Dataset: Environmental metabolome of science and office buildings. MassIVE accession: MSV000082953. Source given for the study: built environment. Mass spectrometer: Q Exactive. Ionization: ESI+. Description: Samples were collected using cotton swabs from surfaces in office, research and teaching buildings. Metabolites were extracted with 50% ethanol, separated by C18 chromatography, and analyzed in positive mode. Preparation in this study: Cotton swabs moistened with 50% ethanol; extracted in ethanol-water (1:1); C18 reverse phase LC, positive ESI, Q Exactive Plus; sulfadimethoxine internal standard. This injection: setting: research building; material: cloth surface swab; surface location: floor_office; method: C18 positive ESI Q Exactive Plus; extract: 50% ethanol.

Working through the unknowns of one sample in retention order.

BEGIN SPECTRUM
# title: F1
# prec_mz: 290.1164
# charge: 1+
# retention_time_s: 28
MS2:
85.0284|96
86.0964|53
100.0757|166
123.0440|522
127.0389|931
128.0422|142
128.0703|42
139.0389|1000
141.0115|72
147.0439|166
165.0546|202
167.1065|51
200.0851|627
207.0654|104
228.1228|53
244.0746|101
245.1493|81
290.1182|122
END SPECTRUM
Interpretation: Neutral losses: C2H6O to 244.0746. Candidate ion formulas, none certain: C11H20N3O4S+ (score 0.52, explains 88%). The first would be C11H19N3O4S as [M+H]+. Under C11H20N3O4S+: fragments: 244.0746 C9H14N3O3S+, 228.1228 C11H18NO4+, 200.0851 C8H14N3OS+, 167.1065 C10H15O2+, 165.0546 C9H9O3+, 147.0439 C9H7O2+, 141.0115 C5H5N2OS+, 139.0389 C7H7O3+, 128.0703 C6H10NO2+, 127.0389 C6H7O3+, 123.0440 C7H7O2+, 100.0757 C5H10NO+, 86.0964 C5H12N+, 85.0284 C4H5O2+. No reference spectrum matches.

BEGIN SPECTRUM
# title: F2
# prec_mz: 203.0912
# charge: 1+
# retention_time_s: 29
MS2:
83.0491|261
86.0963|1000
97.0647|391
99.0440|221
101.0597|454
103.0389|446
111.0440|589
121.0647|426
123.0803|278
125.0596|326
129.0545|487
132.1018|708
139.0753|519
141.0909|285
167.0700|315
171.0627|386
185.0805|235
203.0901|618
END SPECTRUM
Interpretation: Neutral losses: H2O to 185.0805, 2 H2O to 167.0700, CH2O2 + H2O to 139.0753. Fragments with one fitting formula: 141.0909 C8H13O2+, 129.0545 C6H9O3+, 125.0596 C7H9O2+, 123.0803 C8H11O+, 111.0440 C6H7O2+, 103.0389 C4H7O3+, 101.0597 C5H9O2+, 99.0440 C5H7O2+, 97.0647 C6H9O+, 83.0491 C5H7O+. Formula: undetermined. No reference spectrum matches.

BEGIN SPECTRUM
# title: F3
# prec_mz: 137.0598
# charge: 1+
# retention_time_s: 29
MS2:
67.0543|28 "C5H7+ loss of C3H2O2"
79.0542|32 "C6H7+ loss of C2H2O2"
81.0335|23 "C5H5O+ loss of C3H4O"
81.0698|112 "C6H9+ loss of C2O2"
91.0541|172 "C7H7+ loss of CH2O2"
92.0575|24
93.0698|23 "C7H9+ loss of CO2"
94.0651|27
95.0491|33 "C6H7O+ loss of C2H2O"
95.0855|40
109.0647|126 "C7H9O+ loss of CO"
109.1012|26
110.0601|42
119.0491|31 "C8H7O+ loss of H2O"
119.0603|37
120.0444|20
122.0360|89 "C7H6O2+•"
137.0596|1000 "C8H9O2+ (precursor)"
END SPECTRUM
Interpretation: Likely formula C8H8O2 ([M+H]+, ion C8H9O2+). (p = 0.80).
Candidates for C8H8O2 [M+H]+, with the chance of each: 4-ethylcyclohexa-3,5-diene-1,2-dione, CCC1=CC(=O)C(=O)C=C1 5%; 3-ethylcyclohexa-3,5-diene-1,2-dione, CCC1=CC=CC(=O)C1=O 5%; 2,6-Dimethylbenzoquinone, CC1=CC(=O)C=C(C)C1=O 4%; something else 86%

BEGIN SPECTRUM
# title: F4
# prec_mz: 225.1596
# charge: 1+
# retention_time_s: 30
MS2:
87.0440|76 "C4H7O2+"
89.0596|80
91.0542|42 "C7H7+"
98.0964|1000 "C6H12N+"
101.0597|42 "C5H9O2+"
103.0389|111
163.0963|112
191.0913|78
208.1328|53 "C12H18NO2+ loss of NH3"
209.1022|68
225.1595|258 "C12H21N2O2+ (precursor)"
END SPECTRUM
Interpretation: Likely formula C12H20N2O2 ([M+H]+, ion C12H21N2O2+). (p = 0.74)

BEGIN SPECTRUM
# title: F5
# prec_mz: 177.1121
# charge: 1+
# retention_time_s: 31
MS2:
58.0653|58
81.0698|76 "C6H9+ loss of C2H8O4"
89.0596|329 "C4H9O2+ loss of C4H8O2"
91.0541|57 "C7H7+ loss of CH10O4"
95.0603|66
95.0855|86 "C7H11+ loss of CH6O4"
97.0648|982 "C6H9O+ loss of C2H8O3"
98.0680|53
113.0597|60 "C6H9O2+ loss of C2H8O2"
119.0492|103
123.0803|102 "C8H11O+ loss of 3 H2O"
134.0231|62
141.0909|1000 "C8H13O2+ loss of 2 H2O"
142.0943|74
146.9612|57
159.0468|68
159.0647|54
177.1120|55 "C8H17O4+ (precursor)"
END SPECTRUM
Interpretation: Likely formula C8H16O4 ([M+H]+, ion C8H17O4+). (p = 0.90).
Candidates for C8H16O4 [M+H]+, with the chance of each: CC(O)C1(O)CCC(O)OC1C (in silico) 8%; 2,3-Dihydropyrenophorolic acid, CC(O)CCC(O)CCC(=O)O 4%; something else 88%

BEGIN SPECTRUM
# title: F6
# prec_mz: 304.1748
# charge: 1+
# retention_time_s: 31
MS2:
69.0335|43 "C4H5O+"
86.0963|64
113.0596|1000 "C6H9O2+"
114.0913|64
137.0597|147 "C8H9O2+"
200.1278|92 "C10H18NO3+"
304.1762|60 "C14H26NO6+ (precursor)"
END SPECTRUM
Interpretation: Likely C=C(C)C(=O)OCCOCCOCCOC(=O)C(=C)C (C14H22O6, [M+NH4]+). Class: Carboxylic acids and derivatives. (p = 0.72).
Candidates for C14H22O6 [M+NH4]+, with the chance of each: C=C(C)C(=O)OCCOCCOCCOC(=O)C(=C)C 72%; something else 28%

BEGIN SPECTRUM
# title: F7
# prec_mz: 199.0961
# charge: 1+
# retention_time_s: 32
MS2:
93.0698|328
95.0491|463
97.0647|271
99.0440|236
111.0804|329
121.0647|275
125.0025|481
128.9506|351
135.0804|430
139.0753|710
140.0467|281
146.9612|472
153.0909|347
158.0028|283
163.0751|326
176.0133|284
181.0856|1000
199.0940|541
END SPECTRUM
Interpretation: Neutral losses: H2O to 181.0856, CH2O2 to 153.0909, C2H4O2 to 139.0753, CH2O2 + H2O to 135.0804. Fragments with one fitting formula: 135.0804 C9H11O+, 121.0647 C8H9O+, 111.0804 C7H11O+, 99.0440 C5H7O2+, 97.0647 C6H9O+, 95.0491 C6H7O+, 93.0698 C7H9+. Formula: undetermined. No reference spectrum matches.

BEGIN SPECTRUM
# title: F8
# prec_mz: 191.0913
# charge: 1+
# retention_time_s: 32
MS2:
58.0653|220
59.0494|214 "C3H7O+"
87.0440|1000 "C4H7O2+"
89.0596|186 "C4H9O2+"
91.0541|136 "C7H7+"
97.0648|402 "C6H9O+ loss of C2H6O4"
103.0389|372 "C4H7O3+ loss of C4H8O2"
105.9629|249
111.0804|156 "C7H11O+ loss of CH4O4"
127.0751|144 "C7H11O2+ loss of CH2O2 + H2O"
133.1007|175
137.0597|279 "C8H9O2+ loss of 3 H2O"
139.0754|163
146.9613|183
149.0232|221
155.0700|160 "C8H11O3+ loss of 2 H2O"
157.0858|214
173.0807|165 "C8H13O4+ loss of H2O"
END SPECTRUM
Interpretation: Likely formula C8H14O5 ([M+H]+, ion C8H15O5+). (p = 0.73)

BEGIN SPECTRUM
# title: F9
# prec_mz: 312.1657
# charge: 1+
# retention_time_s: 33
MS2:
73.0284|73 "C3H5O2+"
74.0965|171 "C4H12N+"
89.0597|166 "C4H9O2+"
91.0542|556 "C7H7+"
103.0390|121 "C4H7O3+"
130.9787|66
133.0859|100 "C6H13O3+"
136.0758|65 "C8H10NO+"
139.0501|70
149.0232|246 "C8H5O3+"
151.0389|376 "C8H7O3+"
165.0542|104 "C9H9O3+"
180.0880|1000
182.0811|88 "C9H12NO3+"
189.0207|222
191.0582|97
271.0142|114
289.0259|107
END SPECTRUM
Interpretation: Ion formula probably C12H26NO8+. A better scan would help confirm this. (p = 0.68)

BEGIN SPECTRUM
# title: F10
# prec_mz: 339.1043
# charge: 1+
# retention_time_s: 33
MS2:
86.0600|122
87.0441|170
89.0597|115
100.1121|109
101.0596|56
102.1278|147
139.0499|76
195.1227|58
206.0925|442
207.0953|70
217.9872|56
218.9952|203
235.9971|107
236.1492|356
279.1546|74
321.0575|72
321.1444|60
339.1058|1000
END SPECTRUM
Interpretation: Ion formula C14H20NaO8+; adduct and structure open. A better scan would help confirm this.

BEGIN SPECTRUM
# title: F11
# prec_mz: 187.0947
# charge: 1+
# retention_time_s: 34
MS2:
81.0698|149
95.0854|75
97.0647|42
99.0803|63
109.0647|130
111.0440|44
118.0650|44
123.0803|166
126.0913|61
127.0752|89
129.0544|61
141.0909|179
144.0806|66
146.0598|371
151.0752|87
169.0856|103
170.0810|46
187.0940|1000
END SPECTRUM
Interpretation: Fragments with one fitting formula: 141.0909 C8H13O2+, 129.0544 C6H9O3+, 127.0752 C7H11O2+, 126.0913 C7H12NO+, 123.0803 C8H11O+, 118.0650 C8H8N+, 111.0440 C6H7O2+, 109.0647 C7H9O+, 99.0803 C6H11O+, 97.0647 C6H9O+, 95.0854 C7H11+, 81.0698 C6H9+. Formula: undetermined. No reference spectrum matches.

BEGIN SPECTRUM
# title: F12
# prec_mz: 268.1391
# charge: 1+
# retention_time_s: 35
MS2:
73.0284|496 "C3H5O2+"
74.0964|569 "C4H12N+"
81.0699|367 "C6H9+"
89.0596|1000 "C4H9O2+"
95.0491|278 "C6H7O+"
95.0855|475 "C7H11+"
99.0439|614 "C5H7O2+"
101.0595|649 "C5H9O2+"
103.0390|569 "C4H7O3+"
113.9636|405
118.0860|468 "C5H12NO2+"
123.0803|339 "C8H11O+"
125.0598|335 "C7H9O2+"
131.9741|296
133.0860|447 "C6H13O3+"
136.0618|715
145.0492|323 "C6H9O4+"
209.1163|287
END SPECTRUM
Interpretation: Ion formula probably C10H22NO7+. (p = 0.59)

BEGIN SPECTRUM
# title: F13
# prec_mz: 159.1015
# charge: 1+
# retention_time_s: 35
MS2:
71.0491|126 "C4H7O+ loss of C4H8O2"
81.0698|96 "C6H9+ loss of C2H6O3"
95.0491|73 "C6H7O+ loss of C2H8O2"
95.0855|158 "C7H11+ loss of CH2O2 + H2O"
97.0647|1000 "C6H9O+ loss of C2H6O2"
98.0681|70
99.0440|112 "C5H7O2+ loss of C3H8O"
100.0756|66
113.0596|272 "C6H9O2+ loss of C2H6O"
113.9636|97
114.0912|85
123.0803|91 "C8H11O+ loss of 2 H2O"
126.0436|52
131.9742|68
139.0515|60
141.0546|121
141.0908|624 "C8H13O2+ loss of H2O"
142.0860|59
END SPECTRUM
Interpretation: Likely formula C8H14O3 ([M+H]+, ion C8H15O3+). (p = 0.85).
Candidates for C8H14O3 [M+H]+, with the chance of each: 7-keto-n-caprylic acid, CC(=O)CCCCCC(=O)O 10%; 3-(oxan-3-yl)propanoic acid, O=C(O)CCC1CCCOC1 6%; 2-(2,5-dimethyloxolan-3-yl)acetic acid, CC1CC(CC(=O)O)C(C)O1 4%; something else 80%

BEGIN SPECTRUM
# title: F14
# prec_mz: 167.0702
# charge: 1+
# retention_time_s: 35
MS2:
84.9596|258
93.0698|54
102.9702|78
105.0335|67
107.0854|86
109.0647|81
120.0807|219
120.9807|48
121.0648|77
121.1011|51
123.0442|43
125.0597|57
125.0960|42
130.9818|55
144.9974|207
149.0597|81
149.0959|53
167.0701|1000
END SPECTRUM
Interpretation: Neutral losses: H2O to 149.0597, C2H2O to 125.0597, CH2O2 to 121.0648, C2H2O3 to 93.0698. Fragments with one fitting formula: 125.0597 C7H9O2+, 123.0442 C7H7O2+, 121.0648 C8H9O+, 109.0647 C7H9O+, 107.0854 C8H11+, 93.0698 C7H9+. Formula: undetermined. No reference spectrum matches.

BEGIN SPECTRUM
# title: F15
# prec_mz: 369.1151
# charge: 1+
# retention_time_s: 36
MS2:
85.0283|8 "C4H5O2+"
87.0438|30 "C4H7O2+"
89.0596|18 "C4H9O2+"
98.0963|25
101.0594|9 "C5H9O2+"
103.0387|7 "C4H7O3+"
114.0661|8
116.0708|8
185.0422|55 "C6H10NaO5+"
203.0005|9
206.0544|49 "C9H11NaO4+•"
207.0627|125 "C9H12NaO4+"
231.0311|26
241.0163|16
247.0255|7
249.0413|9
280.1757|16
369.1153|1000 "C15H22NaO9+ (precursor)"
END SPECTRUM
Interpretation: Likely formula C15H22O9 ([M+Na]+, ion C15H22NaO9+). (p = 0.84)

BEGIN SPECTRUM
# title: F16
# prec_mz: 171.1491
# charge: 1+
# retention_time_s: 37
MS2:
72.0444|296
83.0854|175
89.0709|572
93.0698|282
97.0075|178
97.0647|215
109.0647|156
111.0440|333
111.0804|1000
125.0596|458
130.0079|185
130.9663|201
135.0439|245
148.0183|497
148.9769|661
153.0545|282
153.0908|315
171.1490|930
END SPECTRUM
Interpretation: Ion formula C9H19N2O+; adduct and structure open. A better scan would help confirm this.

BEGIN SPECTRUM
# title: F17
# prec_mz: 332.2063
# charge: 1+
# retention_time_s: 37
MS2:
86.0964|95
105.0335|69 "C7H5O+"
137.0596|117 "C8H9O2+"
149.0596|1000 "C9H9O2+"
150.0631|65
167.0700|129 "C9H11O3+"
275.1103|69
332.2078|63 "C16H30NO6+ (precursor)"
END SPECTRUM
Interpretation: Likely formula C16H26O6 ([M+NH4]+, ion C16H30NO6+). A better scan would help confirm this. (p = 0.70)

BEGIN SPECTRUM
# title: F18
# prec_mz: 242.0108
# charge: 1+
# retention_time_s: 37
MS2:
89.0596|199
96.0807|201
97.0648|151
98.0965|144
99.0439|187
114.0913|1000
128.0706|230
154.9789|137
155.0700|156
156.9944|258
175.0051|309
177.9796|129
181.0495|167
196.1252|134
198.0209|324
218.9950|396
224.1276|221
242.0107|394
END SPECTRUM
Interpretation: Neutral losses: CO2 to 198.0209. Fragments with one fitting formula: 99.0439 C5H7O2+. Formula: undetermined. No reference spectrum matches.

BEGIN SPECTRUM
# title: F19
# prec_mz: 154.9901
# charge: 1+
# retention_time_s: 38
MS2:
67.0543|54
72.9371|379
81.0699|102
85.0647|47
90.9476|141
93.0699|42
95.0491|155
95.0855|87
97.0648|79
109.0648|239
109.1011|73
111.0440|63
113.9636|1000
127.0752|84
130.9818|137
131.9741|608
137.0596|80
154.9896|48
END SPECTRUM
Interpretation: Likely iron adduct ion: FeC4H7N2O+. (p = 0.89)

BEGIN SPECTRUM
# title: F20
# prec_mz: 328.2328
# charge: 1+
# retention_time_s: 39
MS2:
87.0440|101 "C4H7O2+"
89.0596|750 "C4H9O2+"
103.0389|337 "C4H7O3+"
103.0754|60 "C5H11O2+"
107.0700|43 "C4H11O3+"
133.0858|576 "C6H13O3+"
159.0819|78
177.1121|209 "C8H17O4+"
207.0300|95
239.1485|64 "C10H23O6+ loss of C4H11NO"
247.1361|50
265.1260|89
283.1747|1000 "C12H27O7+ loss of C2H7N"
284.1785|62
311.1337|44
328.2362|93 "C14H34NO7+ (precursor)"
END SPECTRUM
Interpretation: Likely formula C14H30O7 ([M+NH4]+, ion C14H34NO7+). Class: Organooxygen compounds. (p = 0.87).
Candidates for C14H30O7 [M+NH4]+, with the chance of each: CCOCCOCCOCCOCCOCCOCCO 32%; CCC(O)COCCOCCOCCOCCOCCO 4%; something else 64%

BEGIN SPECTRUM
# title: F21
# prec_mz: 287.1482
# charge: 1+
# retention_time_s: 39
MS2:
69.0335|62 "C4H5O+"
87.0440|84 "C4H7O2+"
89.0597|44 "C4H9O2+"
113.0596|1000 "C6H9O2+"
114.0913|93
128.0706|56
241.1541|195
245.9817|54
263.9927|42
END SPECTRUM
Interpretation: Tentatively C=C(C)C(=O)OCCOCCOCCOC(=O)C(=C)C (C14H22O6, [M+H]+). A better scan would help confirm this. (p = 0.70).
Candidates for C14H22O6 [M+H]+, with the chance of each: C=C(C)C(=O)OCCOCCOCCOC(=O)C(=C)C 70%; something else 30%

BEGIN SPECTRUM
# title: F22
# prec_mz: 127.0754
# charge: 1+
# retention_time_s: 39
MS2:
55.0181|103 "C3H3O+ loss of C4H8O"
55.0545|97 "C4H7+ loss of C3H4O2"
57.0337|109 "C3H5O+ loss of C4H6O"
67.0543|94 "C5H7+ loss of C2H4O2"
71.0492|251 "C4H7O+ loss of C3H4O"
79.0542|167 "C6H7+ loss of CH4O2"
81.0335|337 "C5H5O+ loss of C2H6O"
81.0698|1000 "C6H9+ loss of CH2O2"
82.0651|257
83.0491|401 "C5H7O+ loss of C2H4O"
85.0283|415 "C4H5O2+ loss of C3H6"
85.0647|312 "C5H9O+ loss of C2H2O"
99.0440|129 "C5H7O2+ loss of C2H4"
99.0804|306 "C6H11O+ loss of CO"
100.0757|211
109.0284|893
109.0647|511 "C7H9O+ loss of H2O"
127.0740|852 "C7H11O2+ (precursor)"
END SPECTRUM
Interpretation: Likely formula C7H10O2 ([M+H]+, ion C7H11O2+). (p = 0.74)

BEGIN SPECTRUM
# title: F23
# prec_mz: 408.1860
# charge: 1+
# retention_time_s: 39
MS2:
167.0701|1000 "C9H11O3+"
168.0737|48
193.0856|51 "C11H13O3+"
211.0964|143 "C11H15O4+"
229.1069|120 "C11H17O5+"
END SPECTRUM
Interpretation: Tentatively COc1cc(CC(O)CO)cc(OC)c1OC1OC(CO)C(O)C(O)C1O or a related isomer (C17H26O10, [M+NH4]+). (p = 0.53).
Candidates for C17H26O10 [M+NH4]+, with the chance of each: COc1cc(CC(O)CO)cc(OC)c1OC1OC(CO)C(O)C(O)C1O 53%; Todatriol glucoside, COc1cc(CC(O)COC2OC(CO)C(O)C(O)C2O)cc(O)c1OC 10%; COc1cc(CC(O)COC2OC(CO)C(O)C(O)C2O)cc(OC)c1O 6%; something else 31%

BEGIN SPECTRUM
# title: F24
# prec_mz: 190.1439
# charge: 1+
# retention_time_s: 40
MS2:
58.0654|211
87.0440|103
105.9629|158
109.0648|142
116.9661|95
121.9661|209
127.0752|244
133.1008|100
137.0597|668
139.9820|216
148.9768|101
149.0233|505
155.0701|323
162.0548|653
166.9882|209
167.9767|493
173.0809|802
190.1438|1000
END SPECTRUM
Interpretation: Ion formula probably C9H20NO3+. Another ion of the same compound would help confirm this. Some main peaks are unassigned, so the spectrum may be mixed.

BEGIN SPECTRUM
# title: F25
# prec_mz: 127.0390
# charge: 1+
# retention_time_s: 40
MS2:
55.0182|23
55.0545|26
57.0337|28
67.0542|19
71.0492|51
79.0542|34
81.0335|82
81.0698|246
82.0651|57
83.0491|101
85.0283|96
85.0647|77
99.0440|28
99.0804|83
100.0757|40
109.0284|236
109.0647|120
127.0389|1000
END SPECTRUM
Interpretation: Ion formula C6H7O3+; adduct and structure open.
